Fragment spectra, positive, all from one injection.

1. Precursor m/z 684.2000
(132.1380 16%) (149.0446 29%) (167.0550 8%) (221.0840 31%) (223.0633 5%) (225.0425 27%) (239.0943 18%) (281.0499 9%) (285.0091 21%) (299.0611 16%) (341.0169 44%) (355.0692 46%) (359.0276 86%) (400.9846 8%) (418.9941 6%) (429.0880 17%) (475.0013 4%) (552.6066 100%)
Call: Reads as siloxane background ion. Eluted at 5210 s.

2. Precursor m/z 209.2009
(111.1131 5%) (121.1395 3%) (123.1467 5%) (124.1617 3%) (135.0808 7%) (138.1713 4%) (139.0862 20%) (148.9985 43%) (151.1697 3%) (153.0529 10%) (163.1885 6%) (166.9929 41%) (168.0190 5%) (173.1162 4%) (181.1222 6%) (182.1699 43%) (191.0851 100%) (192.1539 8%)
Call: Ion formula C13H25N2+; adduct and structure open. This scan alone may not settle the call. Much of the strong signal is not assigned to this ion. Eluted at 5217 s.

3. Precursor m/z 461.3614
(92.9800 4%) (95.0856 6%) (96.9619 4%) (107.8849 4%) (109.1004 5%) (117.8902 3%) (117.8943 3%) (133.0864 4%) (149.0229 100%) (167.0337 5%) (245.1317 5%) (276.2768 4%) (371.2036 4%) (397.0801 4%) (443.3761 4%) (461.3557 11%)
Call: Peaks explained: 167.0337 C8H7O4+, 149.0229 C8H5O3+, 95.0856 C7H11+. [M+H]+ of C29H48O4; a weak lead is 1-O-decyl 2-O-(9-methyldecyl) benzene-1,2-dicarboxylate, CCCCCCCCCCOC(=O)c1ccccc1C(=O)OCCCCCCCCC(C)C or something close to it. Class: Benzene and substituted derivatives. Eluted at 5224 s.
Structure candidates for C29H48O4 [M+H]+, most likely first: 1-O-decyl 2-O-undecyl benzene-1,2-dicarboxylate, CCCCCCCCCCCOC(=O)c1ccccc1C(=O)OCCCCCCCCCC (0.25); CCCCCCCCCCCCCCOC(=O)c1ccccc1C(=O)OC(C(C)C)C(C)C (0.04); 2-O-heptan-2-yl 1-O-tetradecyl benzene-1,2-dicarboxylate, CCCCCCCCCCCCCCOC(=O)c1ccccc1C(=O)OC(C)CCCCC (0.03); 1-O-decyl 2-O-(9-methyldecyl) benzene-1,2-dicarboxylate, CCCCCCCCCCOC(=O)c1ccccc1C(=O)OCCCCCCCCC(C)C (0.03); none of these (0.65)

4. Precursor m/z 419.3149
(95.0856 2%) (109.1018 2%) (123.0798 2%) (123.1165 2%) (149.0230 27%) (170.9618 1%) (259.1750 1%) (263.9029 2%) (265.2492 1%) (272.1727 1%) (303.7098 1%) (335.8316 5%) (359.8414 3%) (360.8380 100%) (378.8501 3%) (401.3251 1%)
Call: Ion C26H43O4+, likely [M+H]+ of C26H42O4; structure open. Much of the strong signal is not assigned to this ion. Eluted at 5234 s.

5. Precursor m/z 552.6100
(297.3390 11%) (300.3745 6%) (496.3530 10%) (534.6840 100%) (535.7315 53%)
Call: Reads as inorganic or metal-containing ion. Eluted at 5241 s.

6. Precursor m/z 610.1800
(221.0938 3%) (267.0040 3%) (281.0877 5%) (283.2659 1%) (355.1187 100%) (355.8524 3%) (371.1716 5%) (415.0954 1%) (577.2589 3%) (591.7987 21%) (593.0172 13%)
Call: Reads as siloxane background ion. This scan alone may not settle the call. Eluted at 5252 s.

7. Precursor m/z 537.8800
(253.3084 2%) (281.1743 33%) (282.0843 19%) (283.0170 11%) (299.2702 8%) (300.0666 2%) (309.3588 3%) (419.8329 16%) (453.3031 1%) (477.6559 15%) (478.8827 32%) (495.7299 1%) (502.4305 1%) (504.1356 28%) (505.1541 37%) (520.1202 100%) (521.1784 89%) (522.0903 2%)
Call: Reads as inorganic or metal-containing ion. This scan alone may not settle the call. Eluted at 5276 s.

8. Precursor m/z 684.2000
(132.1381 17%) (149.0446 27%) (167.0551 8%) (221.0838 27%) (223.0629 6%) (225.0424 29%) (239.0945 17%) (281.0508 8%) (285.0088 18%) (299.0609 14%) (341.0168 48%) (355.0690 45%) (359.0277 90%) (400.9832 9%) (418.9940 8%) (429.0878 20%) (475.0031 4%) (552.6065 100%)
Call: Reads as siloxane background ion. Eluted at 5276 s.

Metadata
Species: Homo sapiens
Mass spectrometer: LTQ Orbitrap Velos
Preparation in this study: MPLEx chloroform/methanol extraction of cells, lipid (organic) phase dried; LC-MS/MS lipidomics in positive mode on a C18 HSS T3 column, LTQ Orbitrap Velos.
Material: primary lung fibroblasts
Treatment: icMERS-CoV infection
Time: 48 h
Method: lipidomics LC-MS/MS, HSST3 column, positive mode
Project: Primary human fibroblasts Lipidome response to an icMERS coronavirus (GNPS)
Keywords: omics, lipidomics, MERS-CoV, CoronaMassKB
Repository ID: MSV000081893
